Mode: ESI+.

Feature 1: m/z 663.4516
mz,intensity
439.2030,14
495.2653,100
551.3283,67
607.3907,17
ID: Likely Tris(2,4-di-tert-butylphenyl)phosphate, CC(C)(C)c1ccc(OP(=O)(Oc2ccc(C(C)(C)C)cc2C(C)(C)C)Oc2ccc(C(C)(C)C)cc2C(C)(C)C)c(C(C)(C)C)c1 (C42H63O4P, [M+H]+). Likely class: Organic phosphoric acids and derivatives. (p = 0.80). RT = 59.1 min.
Fragment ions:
- 439.2030 C26H32O4P+
- 495.2653 C30H40O4P+
- 551.3283 C34H48O4P+
- 607.3907 C38H56O4P+ (C4H8 lost)
Chance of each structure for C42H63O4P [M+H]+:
- Tris(2,4-di-tert-butylphenyl)phosphate, CC(C)(C)c1ccc(OP(=O)(Oc2ccc(C(C)(C)C)cc2C(C)(C)C)Oc2ccc(C(C)(C)C)cc2C(C)(C)C)c(C(C)(C)C)c1, p=0.80
- tris(3,5-ditert-butylphenyl) phosphate, CC(C)(C)c1cc(OP(=O)(Oc2cc(C(C)(C)C)cc(C(C)(C)C)c2)Oc2cc(C(C)(C)C)cc(C(C)(C)C)c2)cc(C(C)(C)C)c1, p=0.04
- none of these, p=0.16

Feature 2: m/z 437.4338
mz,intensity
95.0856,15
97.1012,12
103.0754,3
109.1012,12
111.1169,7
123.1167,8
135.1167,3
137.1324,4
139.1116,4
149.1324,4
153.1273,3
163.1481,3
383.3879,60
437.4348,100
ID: Ion formula probably C29H57O2+. Another ion of the same compound would help confirm this. (p = 0.64). RT = 59.1 min.
Fragment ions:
- 95.0856 C7H11+
- 97.1012 C7H13+
- 103.0754 C5H11O2+
- 109.1012 C8H13+
- 111.1169 C8H15+
- 123.1167 C9H15+
- 135.1167 C10H15+
- 137.1324 C10H17+
- 139.1116 C9H15O+
- 149.1324 C11H17+
- 153.1273 C10H17O+
- 163.1481 C12H19+
- 383.3879 C25H51O2+ (C4H6 lost)
- 437.4348 C29H57O2+ (precursor)

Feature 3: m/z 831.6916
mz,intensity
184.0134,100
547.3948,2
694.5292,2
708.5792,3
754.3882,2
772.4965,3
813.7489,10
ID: Tentatively the lipid SM 42:1;O3 (C47H95N2O7P, [M+H]+). A better scan would help confirm this. (p = 0.67). RT = 58.5 min

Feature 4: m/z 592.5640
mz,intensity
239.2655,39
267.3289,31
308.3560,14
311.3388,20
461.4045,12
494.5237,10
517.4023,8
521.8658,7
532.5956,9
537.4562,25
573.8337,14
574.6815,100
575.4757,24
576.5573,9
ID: Ion formula C38H74NO3+; adduct and structure open. A better scan would help confirm this. Much of the strong signal is not assigned to this ion. RT = 59.0 min

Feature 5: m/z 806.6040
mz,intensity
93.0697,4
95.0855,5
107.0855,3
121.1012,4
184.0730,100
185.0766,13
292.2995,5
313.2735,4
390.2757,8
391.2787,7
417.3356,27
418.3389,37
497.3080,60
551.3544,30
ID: Ion formula probably C47H85NO7P+. A better scan would help confirm this. RT = 59.0 min

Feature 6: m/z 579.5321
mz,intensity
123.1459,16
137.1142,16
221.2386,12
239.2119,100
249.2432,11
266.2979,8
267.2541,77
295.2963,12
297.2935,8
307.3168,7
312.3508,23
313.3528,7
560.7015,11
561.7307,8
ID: Ion formula C37H71O4+; adduct and structure open. A better scan would help confirm this. RT = 58.9 min

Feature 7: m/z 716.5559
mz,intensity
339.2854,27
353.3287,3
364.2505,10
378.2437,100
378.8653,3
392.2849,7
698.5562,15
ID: Ion formula C40H79NO7P+; adduct and structure open. A better scan would help confirm this. RT = 58.4 min

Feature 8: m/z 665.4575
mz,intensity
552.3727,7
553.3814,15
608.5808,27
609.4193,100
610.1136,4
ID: Tentatively Tris(2,4-di-tert-butylphenyl)phosphate, CC(C)(C)c1ccc(OP(=O)(Oc2ccc(C(C)(C)C)cc2C(C)(C)C)Oc2ccc(C(C)(C)C)cc2C(C)(C)C)c(C(C)(C)C)c1 (C42H63O4P, [M+H]+). The selected precursor is its M+2 isotope peak. (p = 0.60). RT = 58.2 min

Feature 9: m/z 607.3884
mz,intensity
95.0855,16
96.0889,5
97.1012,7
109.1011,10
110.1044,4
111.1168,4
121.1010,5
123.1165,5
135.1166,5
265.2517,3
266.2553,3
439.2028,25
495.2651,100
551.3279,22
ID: Likely formula C38H55O4P ([M+H]+, ion C38H56O4P+). (p = 0.81). RT = 58.2 min.
Fragment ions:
- 95.0855 C7H11+
- 97.1012 C7H13+
- 109.1011 C8H13+
- 121.1010 C9H13+
- 123.1165 C9H15+
- 135.1166 C10H15+
- 439.2028 C26H32O4P+
- 495.2651 C30H40O4P+
- 551.3279 C34H48O4P+ (C4H8 lost)
Chance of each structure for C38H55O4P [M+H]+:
- CC(C)(C)c1ccc(OP(=O)(Oc2ccc(C(C)(C)C)cc2C(C)(C)C)Oc2ccc(C(C)(C)C)cc2C(C)(C)C)cc1 (in silico), p=0.15
- (2-tert-butylphenyl) bis(2,4-ditert-butylphenyl) phosphate, CC(C)(C)c1ccc(OP(=O)(Oc2ccccc2C(C)(C)C)Oc2ccc(C(C)(C)C)cc2C(C)(C)C)c(C(C)(C)C)c1, p=0.06
- none of these, p=0.79

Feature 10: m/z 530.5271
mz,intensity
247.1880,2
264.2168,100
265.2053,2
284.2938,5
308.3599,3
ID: Ion formula probably C36H68NO+. Another ion of the same compound would help confirm this. Much of the strong signal is not assigned to this ion. RT = 58.3 min

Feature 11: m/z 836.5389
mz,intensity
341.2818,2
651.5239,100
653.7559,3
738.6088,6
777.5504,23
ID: Ion formula probably C46H79NO10P+. Likely class: Glycerophospholipids. (p = 0.72). RT = 58.5 min

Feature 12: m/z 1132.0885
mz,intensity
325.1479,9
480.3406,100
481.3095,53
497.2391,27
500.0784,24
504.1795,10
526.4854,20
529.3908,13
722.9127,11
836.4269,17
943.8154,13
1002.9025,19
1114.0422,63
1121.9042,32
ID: Ion formula C72H143N2O6+; adduct and structure open. Another ion of the same compound would help confirm this. RT = 58.3 min

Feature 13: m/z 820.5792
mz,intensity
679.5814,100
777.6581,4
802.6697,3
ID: Ion formula C47H83NO8P+; adduct and structure open. Likely class: Glycerophospholipids. A better scan would help confirm this. (p = 0.96). RT = 58.1 min

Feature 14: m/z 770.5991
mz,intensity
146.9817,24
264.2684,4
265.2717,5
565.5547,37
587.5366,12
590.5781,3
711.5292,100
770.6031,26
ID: Likely formula C42H86NO7P ([M+Na]+, ion C42H86NNaO7P+). Likely class: Glycerophospholipids. A better scan would help confirm this. (p = 0.78). RT = 58.8 min.
Fragment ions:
- 146.9817 C2H5NaO4P+
- 264.2684 C18H34N+
- 565.5547 C37H73O3+
- 711.5292 C39H77NaO7P+ (C3H9N lost)
- 770.6031 C42H86NNaO7P+ (precursor)

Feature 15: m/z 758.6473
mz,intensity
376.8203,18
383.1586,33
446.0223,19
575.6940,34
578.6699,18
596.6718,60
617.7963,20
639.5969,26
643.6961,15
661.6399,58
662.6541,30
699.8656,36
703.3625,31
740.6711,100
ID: Ion formula C44H88NO8+; adduct and structure open. A better scan would help confirm this. RT = 59.1 min

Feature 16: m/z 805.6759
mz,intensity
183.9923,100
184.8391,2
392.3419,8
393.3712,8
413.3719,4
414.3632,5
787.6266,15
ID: Ion formula probably C45H94N2O7P+. A better scan would help confirm this. (p = 0.73). RT = 58.4 min.
Fragment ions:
- 183.9923 C7H5O4P+•
- 393.3712 C26H49O2+

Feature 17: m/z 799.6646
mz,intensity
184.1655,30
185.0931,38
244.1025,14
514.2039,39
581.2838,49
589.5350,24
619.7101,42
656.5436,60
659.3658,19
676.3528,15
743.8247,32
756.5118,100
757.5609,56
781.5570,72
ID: Ion formula C46H92N2O6P+; adduct and structure open. A better scan would help confirm this. RT = 58.6 min

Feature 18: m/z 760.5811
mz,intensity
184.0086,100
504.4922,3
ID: Ion formula probably C42H83NO8P+. RT = 58.9 min

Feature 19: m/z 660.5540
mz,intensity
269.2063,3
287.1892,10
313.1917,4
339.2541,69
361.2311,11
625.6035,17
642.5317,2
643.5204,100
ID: Ion formula C41H74NO5+; adduct and structure open. A better scan would help confirm this. RT = 58.7 min

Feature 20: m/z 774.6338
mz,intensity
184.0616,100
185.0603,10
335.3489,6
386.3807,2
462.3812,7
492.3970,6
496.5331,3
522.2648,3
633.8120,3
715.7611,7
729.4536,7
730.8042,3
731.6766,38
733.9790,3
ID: Ion formula probably C44H89NO7P+. A better scan would help confirm this. RT = 58.8 min

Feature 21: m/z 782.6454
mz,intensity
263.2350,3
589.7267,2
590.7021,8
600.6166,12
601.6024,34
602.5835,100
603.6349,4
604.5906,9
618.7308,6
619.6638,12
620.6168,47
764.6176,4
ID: Ion formula probably C46H88NO8+. A better scan would help confirm this. RT = 58.1 min

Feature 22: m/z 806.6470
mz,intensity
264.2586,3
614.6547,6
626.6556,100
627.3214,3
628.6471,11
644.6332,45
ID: Ion formula C48H88NO8+; adduct and structure open. A better scan would help confirm this. RT = 58.0 min

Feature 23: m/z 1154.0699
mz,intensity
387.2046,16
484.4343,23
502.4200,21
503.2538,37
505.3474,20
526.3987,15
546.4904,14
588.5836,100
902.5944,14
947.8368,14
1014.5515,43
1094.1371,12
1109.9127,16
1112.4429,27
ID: Ion formula C72H142N2NaO6+; adduct and structure open. Another ion of the same compound would help confirm this. Much of the strong signal is not assigned to this ion. RT = 58.4 min

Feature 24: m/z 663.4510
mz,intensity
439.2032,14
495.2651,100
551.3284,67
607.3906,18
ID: Likely Tris(2,4-di-tert-butylphenyl)phosphate, CC(C)(C)c1ccc(OP(=O)(Oc2ccc(C(C)(C)C)cc2C(C)(C)C)Oc2ccc(C(C)(C)C)cc2C(C)(C)C)c(C(C)(C)C)c1 (C42H63O4P, [M+H]+). Likely class: Organic phosphoric acids and derivatives. (p = 0.80). RT = 58.1 min.
Fragment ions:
- 439.2032 C26H32O4P+
- 495.2651 C30H40O4P+
- 551.3284 C34H48O4P+
- 607.3906 C38H56O4P+ (C4H8 lost)
Chance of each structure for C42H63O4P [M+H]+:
- Tris(2,4-di-tert-butylphenyl)phosphate, CC(C)(C)c1ccc(OP(=O)(Oc2ccc(C(C)(C)C)cc2C(C)(C)C)Oc2ccc(C(C)(C)C)cc2C(C)(C)C)c(C(C)(C)C)c1, p=0.80
- tris(3,5-ditert-butylphenyl) phosphate, CC(C)(C)c1cc(OP(=O)(Oc2cc(C(C)(C)C)cc(C(C)(C)C)c2)Oc2cc(C(C)(C)C)cc(C(C)(C)C)c2)cc(C(C)(C)C)c1, p=0.04
- none of these, p=0.16

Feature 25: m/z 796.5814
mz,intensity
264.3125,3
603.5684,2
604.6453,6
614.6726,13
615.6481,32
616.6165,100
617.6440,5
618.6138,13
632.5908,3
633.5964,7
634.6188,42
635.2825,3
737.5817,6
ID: Ion formula probably C45H83NO8P+. (p = 0.61). RT = 58.7 min.
Fragment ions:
- 737.5817 C44H82O6P+ (CHNO2 lost)

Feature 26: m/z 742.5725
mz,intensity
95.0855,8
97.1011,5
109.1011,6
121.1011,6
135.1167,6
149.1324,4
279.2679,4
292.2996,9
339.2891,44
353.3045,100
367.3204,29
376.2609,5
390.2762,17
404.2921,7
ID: Ion formula probably C42H81NO7P+. RT = 58.6 min.
Fragment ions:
- 95.0855 C7H11+
- 97.1011 C7H13+
- 109.1011 C8H13+
- 121.1011 C9H13+
- 135.1167 C10H15+
- 292.2996 C20H38N+
- 339.2891 C21H39O3+
- 353.3045 C22H41O3+
- 367.3204 C23H43O3+
- 376.2609 C19H39NO4P+
- 390.2762 C20H41NO4P+
- 404.2921 C21H43NO4P+

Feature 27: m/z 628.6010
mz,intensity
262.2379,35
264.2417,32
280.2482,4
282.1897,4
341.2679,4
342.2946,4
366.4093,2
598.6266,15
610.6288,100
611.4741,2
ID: Ion formula C42H78NO2+; adduct and structure open. A better scan would help confirm this. Much of the strong signal is not assigned to this ion. RT = 58.7 min

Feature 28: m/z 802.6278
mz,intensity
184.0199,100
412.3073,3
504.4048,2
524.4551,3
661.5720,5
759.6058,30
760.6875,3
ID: Ion formula probably C45H89NO8P+. A better scan would help confirm this. RT = 58.4 min

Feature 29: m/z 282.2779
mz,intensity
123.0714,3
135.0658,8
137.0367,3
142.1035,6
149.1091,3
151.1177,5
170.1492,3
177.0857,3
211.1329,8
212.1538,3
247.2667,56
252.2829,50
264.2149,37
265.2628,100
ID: Ion formula probably C18H36NO+. Much of the strong signal is not assigned to this ion. RT = 58.5 min

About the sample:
Sample origin: Mus musculus
Acquired on: LTQ Orbitrap Velos
Strain: C57BL/6J
Method: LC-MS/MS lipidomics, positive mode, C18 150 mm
Extract: MPLEx chloroform/methanol, lipid phase
Time: 6 days
Material: brain cortex
Treatment: West Nile virus E218A mutant
Project: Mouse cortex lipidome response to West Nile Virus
Tags: omics, lipidomics, WNV
